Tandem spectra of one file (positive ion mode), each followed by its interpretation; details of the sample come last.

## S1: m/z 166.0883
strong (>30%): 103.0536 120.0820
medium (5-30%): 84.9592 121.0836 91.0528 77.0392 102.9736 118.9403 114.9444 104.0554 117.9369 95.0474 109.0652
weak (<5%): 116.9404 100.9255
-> Fragments with one fitting formula: 120.0820 C8H10N+, 77.0392 C6H5+. Often a marker: 120.0820 (phenylalanine immonium); isomers are possible. No confident formula. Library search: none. RT 92 s.

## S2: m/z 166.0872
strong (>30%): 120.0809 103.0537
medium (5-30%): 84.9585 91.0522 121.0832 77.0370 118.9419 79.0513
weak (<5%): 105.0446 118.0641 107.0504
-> Tentatively Phenylalanine, NC(Cc1ccccc1)C(=O)O (C9H11NO2, [M+H]+). A better scan would help confirm this. RT 99 s.
Possible structures for C9H11NO2 [M+H]+ (probability): Phenylalanine, NC(Cc1ccccc1)C(=O)O (0.66); other (0.34)
Fragment ions: m/z 103.0537 C8H7+ (CH5NO2 lost); m/z 120.0809 C8H10N+ (CH2O2 lost)

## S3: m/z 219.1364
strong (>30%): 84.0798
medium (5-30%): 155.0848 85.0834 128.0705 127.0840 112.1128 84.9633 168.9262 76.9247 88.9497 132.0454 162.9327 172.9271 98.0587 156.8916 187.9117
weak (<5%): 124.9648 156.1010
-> Best ion formula, uncertain: C9H19N2O4+. A better scan would help confirm this. RT 101 s.

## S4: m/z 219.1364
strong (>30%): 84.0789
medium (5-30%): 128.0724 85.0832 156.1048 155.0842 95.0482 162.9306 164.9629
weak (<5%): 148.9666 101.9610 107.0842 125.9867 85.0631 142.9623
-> Composition C9H19N2O4+; not identified further. A better scan would help confirm this. RT 102 s.

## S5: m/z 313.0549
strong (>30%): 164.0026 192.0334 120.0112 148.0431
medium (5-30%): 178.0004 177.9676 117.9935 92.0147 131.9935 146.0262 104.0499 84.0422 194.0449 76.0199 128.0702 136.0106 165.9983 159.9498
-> No confident formula. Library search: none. RT 141 s.

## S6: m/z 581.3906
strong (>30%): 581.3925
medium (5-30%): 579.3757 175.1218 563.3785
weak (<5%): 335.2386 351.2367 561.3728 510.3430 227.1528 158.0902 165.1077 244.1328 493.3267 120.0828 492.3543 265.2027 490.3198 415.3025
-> Fragments with one fitting formula: 120.0828 C8H10N+. No confident formula. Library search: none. RT 202 s.

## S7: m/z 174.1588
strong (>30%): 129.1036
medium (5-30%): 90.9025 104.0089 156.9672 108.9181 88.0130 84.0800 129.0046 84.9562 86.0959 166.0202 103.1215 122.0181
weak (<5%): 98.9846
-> Best ion formula, uncertain: C8H20N3O+. A better scan would help confirm this. RT 203 s.
Possible structures for C8H19N3O [M+H]+ (probability): 3-amino-N-(5-aminopentyl)propanamide, NCCCCCNC(=O)CCN (0.07); 1-[3-(dimethylamino)propyl]-3-ethylurea, CCNC(=O)NCCCN(C)C (0.05); other (0.88)
Fragment ions: m/z 84.0800 C5H10N+ (C3H10N2O lost); m/z 86.0959 C5H12N+ (C3H8N2O lost); m/z 129.1036 C6H13N2O+ (C2H7N lost)

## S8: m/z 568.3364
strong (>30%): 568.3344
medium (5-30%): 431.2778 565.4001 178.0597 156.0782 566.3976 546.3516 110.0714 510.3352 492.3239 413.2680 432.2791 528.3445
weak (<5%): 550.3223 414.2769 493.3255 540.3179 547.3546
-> [M+Na]+ of C30H47N3O6; probably His-CA, CC(CCC(=O)NC(Cc1cnc[nH]1)C(=O)O)C1CCC2C3C(O)CC4CC(O)CCC4(C)C3CC(O)C12C or a near isomer. RT 227 s.
Fragment ions: m/z 110.0714 C5H8N3+; m/z 178.0597 C6H9N3NaO2+; m/z 431.2778 C24H40NaO5+; m/z 568.3344 C30H47N3NaO6+ precursor

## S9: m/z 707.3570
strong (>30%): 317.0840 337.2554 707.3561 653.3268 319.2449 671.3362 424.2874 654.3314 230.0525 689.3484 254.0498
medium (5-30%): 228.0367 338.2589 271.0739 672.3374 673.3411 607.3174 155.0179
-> Best ion formula, uncertain: C36H55N2O10S+. RT 236 s.
Fragment ions: m/z 155.0179 C7H7O2S+; m/z 228.0367 C5H10NO9+; m/z 230.0525 C5H12NO9+; m/z 254.0498 C11H12NO4S+; m/z 271.0739 C14H11N2O4+; m/z 424.2874 C27H38NO3+; m/z 653.3268 C36H49N2O7S+ (3 H2O lost); m/z 654.3314 C33H52NO10S+ (C3H3N lost); m/z 671.3362 C36H51N2O8S+ (2 H2O lost); m/z 689.3484 C36H53N2O9S+ (H2O lost); m/z 707.3561 C36H55N2O10S+ precursor

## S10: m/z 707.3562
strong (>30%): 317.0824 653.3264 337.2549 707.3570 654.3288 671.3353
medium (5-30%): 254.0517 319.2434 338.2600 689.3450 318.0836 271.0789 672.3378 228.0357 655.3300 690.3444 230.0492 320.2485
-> Best ion formula, uncertain: C36H55N2O10S+. Class: Steroids and steroid derivatives. RT 240 s.
Fragment ions: m/z 230.0492 C9H12NO4S+; m/z 653.3264 C36H49N2O7S+ (3 H2O lost); m/z 671.3353 C36H51N2O8S+ (2 H2O lost); m/z 707.3570 C36H55N2O10S+ precursor

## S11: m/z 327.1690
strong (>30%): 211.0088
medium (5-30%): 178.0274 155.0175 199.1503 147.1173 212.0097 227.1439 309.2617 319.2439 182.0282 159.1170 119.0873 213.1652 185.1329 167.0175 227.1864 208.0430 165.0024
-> Fragments with one fitting formula: 119.0873 C9H11+. No confident formula. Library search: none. RT 242 s.

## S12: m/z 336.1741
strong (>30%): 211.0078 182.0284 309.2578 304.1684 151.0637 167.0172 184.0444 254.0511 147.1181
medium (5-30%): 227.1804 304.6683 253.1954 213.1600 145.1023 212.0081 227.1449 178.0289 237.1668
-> Fragments with one fitting formula: 147.1181 C11H15+, 145.1023 C11H13+. No confident formula. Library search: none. RT 243 s.

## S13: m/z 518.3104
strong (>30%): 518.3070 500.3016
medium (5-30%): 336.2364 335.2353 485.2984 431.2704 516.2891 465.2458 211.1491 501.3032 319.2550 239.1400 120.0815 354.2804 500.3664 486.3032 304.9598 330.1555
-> Precursor loses H2O to 500.3016. Fragments with one fitting formula: 120.0815 C8H10N+. Often a marker: 120.0815 (phenylalanine immonium); isomers are possible. No confident formula. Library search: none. RT 246 s.

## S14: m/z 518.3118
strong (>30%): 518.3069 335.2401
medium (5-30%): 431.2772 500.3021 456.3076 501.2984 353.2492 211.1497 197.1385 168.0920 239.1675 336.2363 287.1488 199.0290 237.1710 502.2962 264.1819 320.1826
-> Precursor loses H2O to 500.3021. Formula candidates: C24H49NNaO7S+, score 0.16; C27H45NNaO7+, score 0.12. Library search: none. RT 247 s.

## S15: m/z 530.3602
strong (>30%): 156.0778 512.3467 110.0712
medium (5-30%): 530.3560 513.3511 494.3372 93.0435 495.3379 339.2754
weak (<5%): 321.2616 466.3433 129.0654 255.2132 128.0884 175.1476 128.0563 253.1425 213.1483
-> [M+H]+ of C30H47N3O5; probably His-DCA, CC(CCC(=O)NC(Cc1cnc[nH]1)C(=O)O)C1CCC2C3CCC4CC(O)CCC4(C)C3CC(O)C12C or a near isomer. RT 251 s.
Fragment ions: m/z 110.0712 C5H8N3+; m/z 156.0778 C6H10N3O2+; m/z 321.2616 C24H33+; m/z 494.3372 C30H44N3O3+ (2 H2O lost)

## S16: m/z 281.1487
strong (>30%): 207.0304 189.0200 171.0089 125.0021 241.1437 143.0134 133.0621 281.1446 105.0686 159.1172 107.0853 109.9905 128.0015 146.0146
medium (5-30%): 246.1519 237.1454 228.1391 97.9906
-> No confident formula. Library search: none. RT 252 s.

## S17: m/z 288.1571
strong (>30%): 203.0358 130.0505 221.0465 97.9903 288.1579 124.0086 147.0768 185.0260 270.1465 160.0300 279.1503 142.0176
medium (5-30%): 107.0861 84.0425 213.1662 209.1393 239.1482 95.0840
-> Precursor loses H2O to 270.1465. Fragments with one fitting formula: 147.0768 C5H11N2O3+, 107.0861 C8H11+. No confident formula. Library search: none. RT 258 s.

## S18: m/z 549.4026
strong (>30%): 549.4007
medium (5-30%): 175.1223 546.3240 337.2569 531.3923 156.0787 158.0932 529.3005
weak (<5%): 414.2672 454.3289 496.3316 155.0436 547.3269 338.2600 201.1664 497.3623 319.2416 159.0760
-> Precursor loses H2O to 531.3923. No confident formula. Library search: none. RT 258 s.

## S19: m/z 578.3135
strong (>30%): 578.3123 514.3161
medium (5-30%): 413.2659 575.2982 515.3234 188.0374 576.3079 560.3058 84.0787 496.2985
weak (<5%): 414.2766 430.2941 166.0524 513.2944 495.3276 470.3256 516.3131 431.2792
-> Best ion formula, uncertain: C29H49NNaO7S+. Class: Steroids and steroid derivatives. RT 259 s.
Possible structures for C29H49NO7S [M+Na]+ (probability): CC(CCC(=O)NC(CCS(C)=O)C(=O)O)C1CCC2C3C(O)CC4CC(O)CCC4(C)C3CC(O)C12C (in silico) (0.09); CC(CCC(=O)N1CCCC(S(=O)(=O)O)C1)C1CCC2C3C(O)CC4CC(O)CCC4(C)C3CC(O)C12C (0.05); other (0.86)
Fragment ions: m/z 166.0524 C8H8NO3+; m/z 413.2659 C24H38NaO4+; m/z 430.2941 C24H41NNaO4+; m/z 470.3256 C27H45NNaO4+; m/z 513.2944 C27H45O7S+ (C2H4NNa lost); m/z 514.3161 C28H45NNaO6+ (CH4OS lost); m/z 560.3058 C29H47NNaO6S+ (H2O lost)

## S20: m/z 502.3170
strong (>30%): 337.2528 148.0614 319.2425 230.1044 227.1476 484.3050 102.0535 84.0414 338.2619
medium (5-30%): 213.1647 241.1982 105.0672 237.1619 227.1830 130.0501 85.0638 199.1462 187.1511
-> Best ion formula, uncertain: C27H45NNaO6+. A better scan would help confirm this. RT 269 s.
Fragment ions: m/z 84.0414 C2H7NNaO+; m/z 130.0501 C5H8NO3+; m/z 148.0614 C5H10NO4+; m/z 187.1511 C14H19+; m/z 227.1830 C17H23+; m/z 230.1044 C10H16NO5+; m/z 241.1982 C18H25+; m/z 484.3050 C27H43NNaO5+ (H2O lost)

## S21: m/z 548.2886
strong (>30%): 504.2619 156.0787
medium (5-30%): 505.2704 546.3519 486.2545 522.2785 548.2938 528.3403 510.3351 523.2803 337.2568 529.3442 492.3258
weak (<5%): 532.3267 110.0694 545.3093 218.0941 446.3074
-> Formula candidates: C26H46NO9S+, score 0.10. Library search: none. RT 274 s.

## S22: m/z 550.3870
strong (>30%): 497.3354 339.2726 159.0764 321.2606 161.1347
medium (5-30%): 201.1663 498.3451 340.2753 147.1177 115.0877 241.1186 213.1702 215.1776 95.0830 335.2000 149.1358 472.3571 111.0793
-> Composition C30H52N3O6+; not identified further. RT 289 s.
Fragment ions: m/z 115.0877 C5H11N2O+; m/z 147.1177 C11H15+; m/z 159.0764 C6H11N2O3+; m/z 161.1347 C12H17+; m/z 201.1663 C15H21+; m/z 215.1776 C11H23N2O2+; m/z 241.1186 C11H17N2O4+; m/z 335.2000 C18H27N2O4+; m/z 339.2726 C24H35O+; m/z 472.3571 C28H46N3O3+ (C2H6O3 lost)

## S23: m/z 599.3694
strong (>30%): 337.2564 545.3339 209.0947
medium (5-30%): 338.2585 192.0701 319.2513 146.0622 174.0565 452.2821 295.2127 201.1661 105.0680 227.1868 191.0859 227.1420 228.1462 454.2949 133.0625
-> No confident formula. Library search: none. RT 317 s.

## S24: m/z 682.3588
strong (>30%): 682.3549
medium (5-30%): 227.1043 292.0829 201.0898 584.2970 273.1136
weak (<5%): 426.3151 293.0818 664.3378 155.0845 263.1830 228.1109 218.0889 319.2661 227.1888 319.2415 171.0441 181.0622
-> [M+Na]+ of C36H53NO10; a weak lead is CC(=O)OCOc1ccc(CC(NC(=O)CCC(C)C2CCC3C4C(O)CC5CC(O)CCC5(C)C4CC(O)C23C)C(=O)O)cc1O or something close to it. Another ion of the same compound would help confirm this. RT 321 s.
Fragment ions: m/z 181.0622 C11H10NaO+; m/z 201.0898 C11H14NaO2+; m/z 227.1043 C13H16NaO2+; m/z 228.1109 C7H18NO7+; m/z 263.1830 C20H23+; m/z 319.2661 C21H35O2+; m/z 682.3549 C36H53NNaO10+ precursor

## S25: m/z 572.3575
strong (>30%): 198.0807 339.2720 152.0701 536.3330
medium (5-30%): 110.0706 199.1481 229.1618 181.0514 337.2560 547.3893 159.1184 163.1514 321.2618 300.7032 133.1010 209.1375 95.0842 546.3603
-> Composition C33H50NO7+; not identified further. RT 326 s.

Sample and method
MS platform: maXis
Sample metadata: run type: standard; material: synthetic conjugated bile acid mixture (bile acids CA, CDCA, DCA, HDCA, UDCA, muricholic acids with amino acids); method: maXis Q-ToF LC-MS/MS
Data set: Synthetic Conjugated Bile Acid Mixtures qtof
Keywords: bile acids, synthesis, standards
